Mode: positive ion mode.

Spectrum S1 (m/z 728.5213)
strong (>30%): 184.0736 726.5029 728.5223 [precursor]
medium (5-30%): 146.9808 185.0761 537.4855 [C34H65O4+]
weak (<5%): 95.0841 125.0013 211.2037 313.2769 339.2924 368.3344 392.2901 [C20H43NO4P+] 521.4517 538.4875 539.4897 544.4448 668.4205
Annotation: Ion C40H75NO8P+, likely [M+H]+ of C40H74NO8P; structure open. Likely class: Glycerophospholipids. tR 12.3 min.

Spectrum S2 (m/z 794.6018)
strong (>30%): 184.0730
medium (5-30%): 95.0880 146.9814 185.0764 195.0051 [C5H8O6P+] 198.9736 337.2696 338.2712 339.2873 [C21H39O3+] 340.2946 601.5140 602.5193 791.4749 792.4910 794.6046 [precursor]
weak (<5%): 125.0006 216.9843 313.2743 [C19H37O3+]
Annotation: Probably PC O-38:5, C46H84NO7P, as [M+H]+. tR 12.2 min.

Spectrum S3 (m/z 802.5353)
strong (>30%): 184.0733
medium (5-30%): 146.9818 185.0739 195.0027 [C3H9NaO6P+] 619.4642 798.5284 802.5359 [precursor]
weak (<5%): 121.1024 125.0001 313.2679 314.2778 597.4900 620.4694 743.4630 798.6429 799.5369 799.6423 800.5535
Annotation: Composition C44H78NNaO8P+; not identified further. Likely class: Glycerophospholipids. This scan alone may not settle the call. tR 12.9 min.

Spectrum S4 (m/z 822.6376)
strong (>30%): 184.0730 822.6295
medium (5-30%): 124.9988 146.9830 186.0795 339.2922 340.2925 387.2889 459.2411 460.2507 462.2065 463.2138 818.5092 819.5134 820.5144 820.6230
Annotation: Best ion formula, uncertain: C46H90NNaO7P+. Likely class: Glycerophospholipids. This ion alone may not settle the call. tR 12.0 min.

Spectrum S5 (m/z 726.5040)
strong (>30%): 146.9805 184.0734 726.5046 [precursor]
medium (5-30%): 185.0759 211.2032 313.2787 521.4561 522.4515 537.4884 538.4868 543.4322 667.4213
weak (<5%): 109.1015 [C8H13+] 124.9994 219.2131 439.2139 523.4645 668.4102
Annotation: Composition C38H74NNaO8P+; not identified further. Likely class: Glycerophospholipids. This scan alone may not settle the call. tR 12.4 min.

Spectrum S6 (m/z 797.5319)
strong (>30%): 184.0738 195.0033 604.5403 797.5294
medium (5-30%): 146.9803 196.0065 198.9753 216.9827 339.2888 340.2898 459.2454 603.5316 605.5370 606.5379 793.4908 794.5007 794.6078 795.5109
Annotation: Unassigned. tR 12.8 min.

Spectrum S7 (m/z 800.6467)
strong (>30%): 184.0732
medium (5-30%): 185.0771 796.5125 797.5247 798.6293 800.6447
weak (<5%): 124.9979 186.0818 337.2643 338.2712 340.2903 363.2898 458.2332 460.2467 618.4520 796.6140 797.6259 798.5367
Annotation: A weak lead: PC O-38:2, C46H90NO7P, [M+H]+. tR 12.0 min.

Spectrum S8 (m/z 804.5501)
strong (>30%): 184.0729
medium (5-30%): 146.9837 185.0740 222.0894 613.5175 [C40H69O4+] 614.5273 802.5352 802.6399 804.5479 [precursor]
weak (<5%): 125.0000 207.9994 [C5H7NO6P+] 327.2919 339.2873 [C21H39O3+] 615.5270 793.5038 800.6424 801.6511
Annotation: Probably PC 38:7, C46H78NO8P, as [M+H]+. This scan alone may not settle the call. tR 12.3 min.

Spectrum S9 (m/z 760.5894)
strong (>30%): 184.0727 575.5018 [C37H67O4+]
medium (5-30%): 109.0997 [C8H13+] 185.0742 237.2191 [C16H29O+] 337.2739 [C21H37O3+] 576.5074 758.5927 760.6006
weak (<5%): 123.1165 135.1185 149.1337 186.0766 263.2375 265.2498 313.2709 339.2870 619.4731
Annotation: Ion C42H83NO8P+, likely [M+H]+ of C42H82NO8P; structure open. Likely class: Glycerophospholipids. This scan alone may not settle the call. tR 12.1 min.

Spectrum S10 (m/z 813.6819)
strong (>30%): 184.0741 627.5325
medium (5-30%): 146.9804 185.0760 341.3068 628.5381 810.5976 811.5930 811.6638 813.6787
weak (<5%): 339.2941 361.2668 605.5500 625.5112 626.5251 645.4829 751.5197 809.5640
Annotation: Ion C47H94N2O6P+, likely [M+H]+ of C47H93N2O6P; structure open. tR 12.8 min.

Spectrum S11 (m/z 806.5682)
strong (>30%): 184.0730
medium (5-30%): 124.9998 146.9823 207.9955 599.4981 605.5532 [C39H73O4+] 613.5131 802.5368 803.5402 804.5579 806.5610
weak (<5%): 185.0793 353.2973 614.5133 619.4648 [C34H68O7P+] 620.4643 627.5569
Annotation: Ion C46H81NO8P+, likely [M+H]+ of C46H80NO8P; structure open. Likely class: Glycerophospholipids. tR 12.4 min.

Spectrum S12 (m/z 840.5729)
strong (>30%): 184.0740 337.2715 [C21H37O3+] 339.2885 [C21H39O3+] 385.2733 389.3032 [C25H41O3+] 838.6245
medium (5-30%): 185.0763 338.2782 340.2899 363.2870 [C23H39O3+] 364.2904 386.2749 387.2855 [C25H39O3+] 390.3110 [C21H45NO3P+] 463.2297 485.2044 505.2332 649.5169
Annotation: Ion C46H83NO10P+, likely [M+H]+ of C46H82NO10P; structure open. Likely class: Glycerophospholipids. tR 11.8 min.

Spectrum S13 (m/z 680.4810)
strong (>30%): 495.2673 [C30H40O4P+] 663.4541 [C42H64O4P+ (loss of NH3)] 664.4554
medium (5-30%): 184.0729 383.1434 [C22H24O4P+] 439.2039 [C26H32O4P+] 440.2073 496.2705 551.3300 [C34H48O4P+] 552.3340 607.3900 [C38H56O4P+ (loss of C4H11N)] 608.3929 665.4629
weak (<5%): 384.1463 497.2720 553.3389 666.4590 678.5034
Annotation: Best ion formula, uncertain: C42H67NO4P+. Likely class: Organic phosphoric acids and derivatives. tR 12.8 min.

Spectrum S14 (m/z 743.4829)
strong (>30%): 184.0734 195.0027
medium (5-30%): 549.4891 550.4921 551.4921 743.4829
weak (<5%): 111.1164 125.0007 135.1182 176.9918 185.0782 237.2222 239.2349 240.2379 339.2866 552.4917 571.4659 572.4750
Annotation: Ranked ion formulas (unconfirmed): C38H73NaO10P+ 0.17. tR 12.0 min.

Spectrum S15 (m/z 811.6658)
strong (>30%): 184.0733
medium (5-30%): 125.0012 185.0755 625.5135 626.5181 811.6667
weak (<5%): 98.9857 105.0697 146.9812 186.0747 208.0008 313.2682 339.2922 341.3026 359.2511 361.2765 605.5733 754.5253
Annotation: A weak lead: SM 42:3;O2, C47H91N2O6P, [M+H]+. tR 12.2 min.

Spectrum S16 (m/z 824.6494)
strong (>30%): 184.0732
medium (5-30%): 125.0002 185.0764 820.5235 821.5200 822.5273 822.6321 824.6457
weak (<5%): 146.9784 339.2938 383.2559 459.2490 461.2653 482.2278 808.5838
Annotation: Probably PC O-40:4, C48H90NO7P, as [M+H]+. tR 12.3 min.

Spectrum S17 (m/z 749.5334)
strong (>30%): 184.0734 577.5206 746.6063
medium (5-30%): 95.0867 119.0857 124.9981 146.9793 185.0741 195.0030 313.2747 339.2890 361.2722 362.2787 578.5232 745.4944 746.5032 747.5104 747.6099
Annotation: Low-mass fragments fit 119.0857 C9H11+, 95.0867 C7H11+. tR 12.7 min.

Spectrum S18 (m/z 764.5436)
strong (>30%): 184.0726 311.2578 [C19H35O3+] 313.2733 [C19H37O3+] 337.2729 [C21H37O3+] 339.2885 [C21H39O3+]
medium (5-30%): 185.0755 312.2626 314.2748 338.2787 340.2922 573.4884 [C37H65O4+] 575.4990 711.5007 [C40H72O8P+ (loss of 2 H2O + NH3)] 712.4977 [C39H71NO8P+ (loss of CH8O2)] 760.5870 761.5972 762.5955
weak (<5%): 107.0871 [C8H11+]
Annotation: Best ion formula, uncertain: C40H79NO10P+. Likely class: Glycerophospholipids. tR 11.8 min.

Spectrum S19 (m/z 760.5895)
strong (>30%): 184.0735
medium (5-30%): 124.9998 185.0769 311.2575 [C19H35O3+] 313.2736 [C19H37O3+] 337.2763 339.2877 [C21H39O3+] 711.4975 758.5957 760.5836 [precursor]
weak (<5%): 338.2758 340.2900 573.4826 621.4767 729.5190 747.5098 757.5474
Annotation: Ion C42H83NO8P+, likely [M+H]+ of C42H82NO8P; structure open. Likely class: Glycerophospholipids. tR 11.9 min.

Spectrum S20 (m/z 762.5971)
strong (>30%): 184.0735
medium (5-30%): 185.0762 313.2721 [C19H37O3+] 339.2892 [C21H39O3+] 340.2904 575.5032 623.5050 [C34H72O7P+] 624.5096 713.5126 760.5883 762.5958 [precursor]
weak (<5%): 311.2580 314.2763 337.2716 576.5048 704.5185 705.5113 760.4869
Annotation: Ion C42H85NO8P+, likely [M+H]+ of C42H84NO8P; structure open. Likely class: Glycerophospholipids. tR 12.4 min.

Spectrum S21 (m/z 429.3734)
strong (>30%): 165.0905 [C10H13O2+] 429.3723 [precursor]
medium (5-30%): 149.0979 163.1105 [C11H15O+] 166.0927 177.0910 [C11H13O2+] 191.1077 [C12H15O2+] 192.1115 205.1201 219.1347 233.1485 359.2896
weak (<5%): 137.0944 247.1662 345.2721
Annotation: Composition C29H49O2+; not identified further. This scan alone may not settle the call. tR 12.6 min.

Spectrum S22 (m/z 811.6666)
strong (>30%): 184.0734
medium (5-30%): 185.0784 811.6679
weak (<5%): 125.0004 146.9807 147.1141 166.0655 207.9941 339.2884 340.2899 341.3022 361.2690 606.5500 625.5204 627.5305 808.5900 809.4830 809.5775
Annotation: A weak lead: SM 42:3;O2, C47H91N2O6P, [M+H]+. tR 12.3 min.

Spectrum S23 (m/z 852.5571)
strong (>30%): 184.0724 575.5027 [C37H67O4+] 576.5060
medium (5-30%): 239.2350 [C16H31O+] 263.2378 [C18H31O+] 283.0204 [C8H12O9P+] 577.5038 849.6521 850.6702
weak (<5%): 95.0851 109.1017 123.1166 185.0779 240.2384 264.2381 265.2542 [C18H33O+] 312.2722 835.5424
Annotation: Best ion formula, uncertain: C43H83NO13P+. tR 11.7 min.

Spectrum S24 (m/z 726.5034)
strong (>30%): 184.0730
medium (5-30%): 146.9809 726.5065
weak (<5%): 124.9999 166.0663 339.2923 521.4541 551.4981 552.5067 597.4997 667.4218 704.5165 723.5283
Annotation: Probably PC 32:4, C40H72NO8P, as [M+H]+. tR 12.6 min.

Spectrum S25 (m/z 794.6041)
strong (>30%): 184.0733
medium (5-30%): 146.9806 185.0755 198.9738 216.9885 [C7H6O6P+] 313.2709 [C19H37O3+] 337.2716 [C21H37O3+] 338.2782 339.2871 [C21H39O3+] 340.2953 460.2595 790.6082 791.4781 792.4801 794.5986 [precursor]
weak (<5%): 120.9703 335.2536 606.5499
Annotation: Ion C46H85NO7P+, likely [M+H]+ of C46H84NO7P; structure open. Likely class: Glycerophospholipids. tR 12.1 min.

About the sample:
Source: Homo sapiens
Instrument: maXis
Preparation in this study: Tissue sections extracted with ethyl acetate:methanol:water 2:2:1 (1 ml/g), dried, analysed by LC-MS/MS on a maXis high-resolution QTOF.
Sample: material: lung tissue; extract: ethyl acetate:methanol:water 2:2:1; clinical group: cystic fibrosis
Project: Cystic Fibrosis Human lung tissue
Tags: cystic fibrosis, human tissue, lung
Accession: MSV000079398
